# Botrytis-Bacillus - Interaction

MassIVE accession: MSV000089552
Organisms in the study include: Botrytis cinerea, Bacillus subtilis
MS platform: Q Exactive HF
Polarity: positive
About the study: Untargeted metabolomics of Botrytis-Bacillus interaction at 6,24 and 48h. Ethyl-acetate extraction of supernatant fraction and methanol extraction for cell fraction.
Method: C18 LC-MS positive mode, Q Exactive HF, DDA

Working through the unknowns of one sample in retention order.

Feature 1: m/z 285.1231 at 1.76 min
124.9289 (43), 182.0845 (48), 195.0920 (86, C13H11N2+), 208.0998 (203, C14H12N2+•), 221.1081 (109, C15H13N2+), 223.0867 (116, C14H11N2O+), 224.2643 (94), 249.1019 (99, C16H13N2O+), 267.1126 (999, C16H15N2O2+), 268.9765 (81), 270.9756 (73), 285.1218 (132, precursor)
Tentatively Fusarindole D, O=C(CCC(O)CO)c1nccc2c1[nH]c1ccccc12 or a related isomer (C16H16N2O3, [M+H]+). Likely class: Harmala alkaloids.
Ranked candidates for C16H16N2O3 [M+H]+: Fusarindole D, O=C(CCC(O)CO)c1nccc2c1[nH]c1ccccc12 (0.31); Fusarindole E, O=C(c1nccc2c1[nH]c1ccccc12)C(O)CCCO (0.08); CC(O)C(O)CC(=O)c1nccc2c1[nH]c1ccccc12 (in silico) (0.03); not listed (0.58)

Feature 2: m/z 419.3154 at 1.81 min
57.0706 (598, C4H9+), 71.0861 (999, C5H11+), 85.1016 (552, C6H13+), 149.0233 (949, C8H5O3+), 218.7434 (67), 218.7742 (312), 218.8058 (48), 221.2067 (92), 221.2266 (129, C16H29+), 221.2464 (82), 303.3439 (80)
Likely formula C26H42O4 ([M+H]+, ion C26H43O4+). Likely class: Benzene and substituted derivatives.
Ranked candidates for C26H42O4 [M+H]+: Diisononyl phthalate, CC(C)CCCCCCOC(=O)c1ccccc1C(=O)OCCCCCCC(C)C (0.30); Bis(3,5,5-trimethylhexyl) phthalate, CC(CCOC(=O)c1ccccc1C(=O)OCCC(C)CC(C)(C)C)CC(C)(C)C (0.05); bis(2,4-dimethylheptyl) benzene-1,2-dicarboxylate, CCCC(C)CC(C)COC(=O)c1ccccc1C(=O)OCC(C)CC(C)CCC (0.03); not listed (0.62)

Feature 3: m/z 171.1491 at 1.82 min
55.0550 (101, C4H7+), 72.0450 (816, C3H6NO+), 83.0860 (238, C6H11+), 89.0714 (999, C3H9N2O+), 100.1122 (109, C6H14N+), 142.1469 (42), 171.1492 (879, precursor)
Likely formula C9H18N2O ([M+H]+, ion C9H19N2O+).
Ranked candidates for C9H18N2O [M+H]+: 3-Cyclohexyl-1,1-dimethylurea, CN(C)C(=O)NC1CCCCC1 (0.28); not listed (0.72)

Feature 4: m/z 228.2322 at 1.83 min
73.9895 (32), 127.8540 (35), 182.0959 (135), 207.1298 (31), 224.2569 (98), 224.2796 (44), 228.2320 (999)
Ion formula C14H30NO+; adduct and structure open. This scan alone may not settle the call.

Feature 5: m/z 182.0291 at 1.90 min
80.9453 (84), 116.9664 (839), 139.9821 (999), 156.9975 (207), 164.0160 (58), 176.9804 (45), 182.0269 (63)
Reads as inorganic or metal-containing ion.

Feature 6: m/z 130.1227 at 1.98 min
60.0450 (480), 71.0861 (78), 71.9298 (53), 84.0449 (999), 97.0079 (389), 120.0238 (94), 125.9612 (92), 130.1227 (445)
Likely formula C7H15NO ([M+H]+, ion C7H16NO+). Some main peaks are unassigned, so the spectrum may be mixed.

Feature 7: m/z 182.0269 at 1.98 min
116.9664 (188), 136.0217 (55, C7H6NS+), 139.9821 (235), 152.0165 (68, C7H6NOS+), 164.0164 (999, C8H6NOS+), 182.0269 (915, precursor)
Likely formula C8H7NO2S ([M+H]+, ion C8H8NO2S+).
Ranked candidates for C8H7NO2S [M+H]+: OCc1ccc(-c2nccs2)o1 (in silico) (0.21); not listed (0.79)

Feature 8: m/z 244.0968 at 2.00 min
181.0649 (151, C13H9O+), 198.0912 (999, C13H12NO+), 223.2081 (60), 223.2311 (116), 244.0970 (833, precursor)
Likely formula C14H13NO3 ([M+H]+, ion C14H14NO3+).

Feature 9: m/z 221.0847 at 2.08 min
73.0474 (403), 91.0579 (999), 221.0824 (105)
Reads as metal adduct ion. This scan alone may not settle the call.

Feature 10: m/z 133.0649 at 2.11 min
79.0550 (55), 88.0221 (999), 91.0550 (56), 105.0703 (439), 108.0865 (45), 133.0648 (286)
Ion formula C9H9O+; adduct and structure open. Some main peaks are unassigned, so the spectrum may be mixed.

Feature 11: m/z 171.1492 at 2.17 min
55.0550 (113, C4H7+), 72.0450 (911, C3H6NO+), 83.0860 (279, C6H11+), 89.0714 (999, C3H9N2O+), 100.1123 (174, C6H14N+), 142.1466 (45), 171.1493 (930, precursor)
Likely formula C9H18N2O ([M+H]+, ion C9H19N2O+).
Ranked candidates for C9H18N2O [M+H]+: 3-Cyclohexyl-1,1-dimethylurea, CN(C)C(=O)NC1CCCCC1 (0.28); not listed (0.72)

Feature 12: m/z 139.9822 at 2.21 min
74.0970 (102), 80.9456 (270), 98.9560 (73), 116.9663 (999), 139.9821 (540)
Reads as inorganic or metal-containing ion.

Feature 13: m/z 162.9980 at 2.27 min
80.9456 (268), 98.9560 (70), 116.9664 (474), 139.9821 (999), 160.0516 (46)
Reads as inorganic or metal-containing ion.

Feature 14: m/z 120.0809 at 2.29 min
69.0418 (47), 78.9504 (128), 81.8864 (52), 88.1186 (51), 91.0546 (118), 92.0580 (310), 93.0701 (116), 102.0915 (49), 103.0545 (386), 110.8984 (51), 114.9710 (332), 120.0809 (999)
Ion formula C8H10N+; adduct and structure open. This scan alone may not settle the call.

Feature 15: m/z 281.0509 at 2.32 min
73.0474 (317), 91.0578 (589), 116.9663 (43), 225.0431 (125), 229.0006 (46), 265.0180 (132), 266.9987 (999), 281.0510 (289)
Reads as siloxane background ion.

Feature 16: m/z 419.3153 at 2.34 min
57.0706 (518, C4H9+), 71.0861 (999, C5H11+), 85.1017 (447, C6H13+), 149.0235 (779, C8H5O3+), 218.7477 (73), 218.7811 (209), 223.7666 (73), 223.7885 (63), 303.3332 (42)
Likely formula C26H42O4 ([M+H]+, ion C26H43O4+).
Ranked candidates for C26H42O4 [M+H]+: Diisononyl phthalate, CC(C)CCCCCCOC(=O)c1ccccc1C(=O)OCCCCCCC(C)C (0.30); Bis(3,5,5-trimethylhexyl) phthalate, CC(CCOC(=O)c1ccccc1C(=O)OCCC(C)CC(C)(C)C)CC(C)(C)C (0.05); bis(2,4-dimethylheptyl) benzene-1,2-dicarboxylate, CCCC(C)CC(C)COC(=O)c1ccccc1C(=O)OCC(C)CC(C)CCC (0.03); not listed (0.62)
